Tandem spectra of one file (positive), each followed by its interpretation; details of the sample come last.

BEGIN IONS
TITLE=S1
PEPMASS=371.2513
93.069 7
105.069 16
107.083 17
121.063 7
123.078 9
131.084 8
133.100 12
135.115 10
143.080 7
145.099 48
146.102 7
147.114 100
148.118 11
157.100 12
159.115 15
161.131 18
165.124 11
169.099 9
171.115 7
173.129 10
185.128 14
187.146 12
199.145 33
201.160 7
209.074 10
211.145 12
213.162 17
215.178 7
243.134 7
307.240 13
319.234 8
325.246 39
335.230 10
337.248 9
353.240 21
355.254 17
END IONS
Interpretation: Mass differences fit H2O to 353.240, CH2O2 to 325.246. Low-mass fragments fit 165.124 C6H17N2O3+, 105.069 C8H9+. tR 6.2 min.

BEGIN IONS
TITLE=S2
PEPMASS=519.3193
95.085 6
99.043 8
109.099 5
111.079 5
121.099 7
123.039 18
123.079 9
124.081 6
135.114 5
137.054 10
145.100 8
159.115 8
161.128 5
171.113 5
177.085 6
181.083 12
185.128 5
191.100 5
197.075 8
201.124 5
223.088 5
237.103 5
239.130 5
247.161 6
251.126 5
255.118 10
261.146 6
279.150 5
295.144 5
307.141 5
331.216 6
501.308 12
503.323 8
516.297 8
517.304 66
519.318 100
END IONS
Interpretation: Mass differences fit H2O to 501.308. Low-mass fragments fit 95.085 C7H11+. tR 6.2 min.

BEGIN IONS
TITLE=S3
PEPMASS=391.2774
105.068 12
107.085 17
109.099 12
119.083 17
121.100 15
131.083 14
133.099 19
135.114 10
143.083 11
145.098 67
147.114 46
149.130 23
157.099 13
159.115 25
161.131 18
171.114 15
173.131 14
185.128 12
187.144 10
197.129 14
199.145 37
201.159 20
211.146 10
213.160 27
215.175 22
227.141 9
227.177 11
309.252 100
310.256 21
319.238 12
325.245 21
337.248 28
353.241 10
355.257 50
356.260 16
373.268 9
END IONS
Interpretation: Mass differences fit 2 H2O to 355.257. tR 6.2 min.

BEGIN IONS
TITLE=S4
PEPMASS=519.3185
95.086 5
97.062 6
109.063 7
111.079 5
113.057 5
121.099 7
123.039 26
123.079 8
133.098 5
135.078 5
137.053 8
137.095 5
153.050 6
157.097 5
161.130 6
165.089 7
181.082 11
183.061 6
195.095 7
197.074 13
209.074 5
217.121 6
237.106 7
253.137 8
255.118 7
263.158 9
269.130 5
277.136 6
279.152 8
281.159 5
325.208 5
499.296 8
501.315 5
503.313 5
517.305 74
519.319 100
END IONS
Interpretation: Low-mass fragments fit 95.086 C7H11+. tR 6.3 min.

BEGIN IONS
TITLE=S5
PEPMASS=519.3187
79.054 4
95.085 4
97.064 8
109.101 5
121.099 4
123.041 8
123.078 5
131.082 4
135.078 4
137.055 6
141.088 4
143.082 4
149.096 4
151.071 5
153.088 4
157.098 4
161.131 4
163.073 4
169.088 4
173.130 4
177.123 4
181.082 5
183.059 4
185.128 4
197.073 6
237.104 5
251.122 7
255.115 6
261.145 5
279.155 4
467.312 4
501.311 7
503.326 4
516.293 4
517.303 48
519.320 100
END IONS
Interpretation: Low-mass fragments fit 149.096 C10H13O+, 109.101 C8H13+, 95.085 C7H11+, 79.054 C6H7+. tR 6.3 min.

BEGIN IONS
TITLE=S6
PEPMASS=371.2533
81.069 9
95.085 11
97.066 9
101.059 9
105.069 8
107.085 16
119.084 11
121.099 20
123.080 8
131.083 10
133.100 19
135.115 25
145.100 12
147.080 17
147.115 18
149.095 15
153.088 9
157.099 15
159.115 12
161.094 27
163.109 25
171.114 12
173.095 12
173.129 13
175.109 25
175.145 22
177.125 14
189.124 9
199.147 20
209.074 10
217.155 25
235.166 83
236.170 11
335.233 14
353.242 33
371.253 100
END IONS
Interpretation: Mass differences fit H2O to 353.242, 2 H2O to 335.233. Low-mass fragments fit 105.069 C8H9+, 97.066 C6H9O+, 95.085 C7H11+, 81.069 C6H9+. tR 6.9 min.

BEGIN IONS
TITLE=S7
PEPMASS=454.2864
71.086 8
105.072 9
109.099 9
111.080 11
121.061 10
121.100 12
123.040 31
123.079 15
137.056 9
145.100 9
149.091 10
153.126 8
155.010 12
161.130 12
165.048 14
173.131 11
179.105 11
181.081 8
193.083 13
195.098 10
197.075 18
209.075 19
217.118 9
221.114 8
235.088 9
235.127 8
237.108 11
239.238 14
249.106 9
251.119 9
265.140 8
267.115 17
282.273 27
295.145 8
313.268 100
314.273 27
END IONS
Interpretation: Mass differences fit C2H8NO4P to 313.268. Low-mass fragments fit 71.086 C5H11+. tR 6.9 min.

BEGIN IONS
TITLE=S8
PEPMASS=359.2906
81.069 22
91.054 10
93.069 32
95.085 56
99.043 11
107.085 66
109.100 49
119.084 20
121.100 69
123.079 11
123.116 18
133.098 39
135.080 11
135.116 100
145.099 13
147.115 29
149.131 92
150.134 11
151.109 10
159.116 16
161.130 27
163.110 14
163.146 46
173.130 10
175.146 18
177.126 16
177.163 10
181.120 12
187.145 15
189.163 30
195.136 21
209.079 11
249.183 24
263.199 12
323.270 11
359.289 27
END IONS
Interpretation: Mass differences fit 2 H2O to 323.270. Low-mass fragments fit 159.116 C12H15+, 123.116 C9H15+, 95.085 C7H11+, 93.069 C7H9+, 91.054 C7H7+, 81.069 C6H9+. tR 7.4 min.

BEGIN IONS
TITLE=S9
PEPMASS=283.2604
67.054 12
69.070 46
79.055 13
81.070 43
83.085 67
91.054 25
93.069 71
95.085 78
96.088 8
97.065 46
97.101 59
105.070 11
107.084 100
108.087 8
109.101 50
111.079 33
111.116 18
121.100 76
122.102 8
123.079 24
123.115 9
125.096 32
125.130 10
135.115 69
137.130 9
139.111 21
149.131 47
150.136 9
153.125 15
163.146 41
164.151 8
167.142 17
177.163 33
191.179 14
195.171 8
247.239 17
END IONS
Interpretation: Mass differences fit 2 H2O to 247.239. Low-mass fragments fit 83.085 C6H11+, 81.070 C6H9+, 79.055 C6H7+, 69.070 C5H9+, 67.054 C5H7+. tR 7.6 min.

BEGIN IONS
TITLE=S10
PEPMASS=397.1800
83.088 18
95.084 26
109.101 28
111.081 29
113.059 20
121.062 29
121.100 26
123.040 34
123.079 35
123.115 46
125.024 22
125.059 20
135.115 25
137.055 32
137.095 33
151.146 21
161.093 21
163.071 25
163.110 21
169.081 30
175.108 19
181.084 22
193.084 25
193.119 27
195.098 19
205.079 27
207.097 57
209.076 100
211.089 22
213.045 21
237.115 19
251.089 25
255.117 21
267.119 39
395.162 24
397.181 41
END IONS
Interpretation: Low-mass fragments fit 125.024 C6H5O3+, 111.081 C7H11O+, 109.101 C8H13+. tR 7.9 min.

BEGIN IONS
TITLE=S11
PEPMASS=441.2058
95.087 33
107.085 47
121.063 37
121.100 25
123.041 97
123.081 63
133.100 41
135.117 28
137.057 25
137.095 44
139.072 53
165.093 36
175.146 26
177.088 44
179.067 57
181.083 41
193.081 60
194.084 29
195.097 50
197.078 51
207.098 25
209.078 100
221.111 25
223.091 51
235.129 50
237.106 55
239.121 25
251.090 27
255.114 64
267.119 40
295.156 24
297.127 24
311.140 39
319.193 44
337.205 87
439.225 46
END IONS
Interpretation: Low-mass fragments fit 135.117 C10H15+, 107.085 C8H11+. Candidate ion formulas, none certain: C21H33N2O6S+ 0.16. tR 8.0 min.

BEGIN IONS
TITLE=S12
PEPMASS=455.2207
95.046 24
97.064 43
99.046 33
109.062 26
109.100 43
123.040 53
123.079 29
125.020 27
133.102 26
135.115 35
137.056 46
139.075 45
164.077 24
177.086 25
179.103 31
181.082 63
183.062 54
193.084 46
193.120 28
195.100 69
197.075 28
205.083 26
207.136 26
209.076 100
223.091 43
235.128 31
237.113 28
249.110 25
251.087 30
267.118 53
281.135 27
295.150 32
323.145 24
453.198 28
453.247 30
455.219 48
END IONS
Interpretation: Low-mass fragments fit 133.102 C10H13+, 109.100 C8H13+. tR 8.0 min.

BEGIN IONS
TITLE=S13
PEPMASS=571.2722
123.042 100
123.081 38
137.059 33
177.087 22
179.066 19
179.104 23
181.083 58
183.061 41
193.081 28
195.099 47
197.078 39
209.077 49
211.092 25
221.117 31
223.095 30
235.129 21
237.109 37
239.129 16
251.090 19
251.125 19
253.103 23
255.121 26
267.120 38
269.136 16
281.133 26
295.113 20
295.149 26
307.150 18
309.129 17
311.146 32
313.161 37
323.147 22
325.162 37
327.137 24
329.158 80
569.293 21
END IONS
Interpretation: Not annotated. tR 9.2 min.

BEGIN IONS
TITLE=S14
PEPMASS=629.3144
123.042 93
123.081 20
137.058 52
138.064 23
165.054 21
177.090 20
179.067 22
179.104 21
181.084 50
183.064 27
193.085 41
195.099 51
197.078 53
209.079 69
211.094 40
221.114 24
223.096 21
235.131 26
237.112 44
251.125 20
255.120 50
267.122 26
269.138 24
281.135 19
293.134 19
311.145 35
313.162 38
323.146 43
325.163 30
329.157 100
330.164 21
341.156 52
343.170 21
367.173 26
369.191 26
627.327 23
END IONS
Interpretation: Candidate ion formulas, none certain: C29H50NaO13+ 0.25. tR 9.4 min.

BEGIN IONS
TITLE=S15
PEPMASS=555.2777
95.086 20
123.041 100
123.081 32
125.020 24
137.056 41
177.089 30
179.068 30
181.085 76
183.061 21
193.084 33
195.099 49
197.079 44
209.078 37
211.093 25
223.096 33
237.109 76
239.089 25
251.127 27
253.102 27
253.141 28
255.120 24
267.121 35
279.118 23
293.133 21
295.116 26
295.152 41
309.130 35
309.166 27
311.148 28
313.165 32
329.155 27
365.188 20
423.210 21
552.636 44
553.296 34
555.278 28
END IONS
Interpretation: Low-mass fragments fit 95.086 C7H11+. tR 9.5 min.

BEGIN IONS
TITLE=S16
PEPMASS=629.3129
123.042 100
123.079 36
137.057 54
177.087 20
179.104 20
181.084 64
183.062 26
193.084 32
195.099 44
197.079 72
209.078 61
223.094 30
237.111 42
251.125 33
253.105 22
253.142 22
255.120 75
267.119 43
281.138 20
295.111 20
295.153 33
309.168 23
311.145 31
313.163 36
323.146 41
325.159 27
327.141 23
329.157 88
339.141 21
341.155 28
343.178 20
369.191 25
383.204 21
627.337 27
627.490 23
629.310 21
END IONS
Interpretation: Candidate ion formulas, none certain: C29H50NaO13+ 0.13. tR 9.5 min.

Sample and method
Species: Homo sapiens
Acquired on: maXis
Material: feces (swab extract)
Method: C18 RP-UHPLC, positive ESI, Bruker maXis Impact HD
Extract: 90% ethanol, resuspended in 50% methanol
Study: feeding study
Accession: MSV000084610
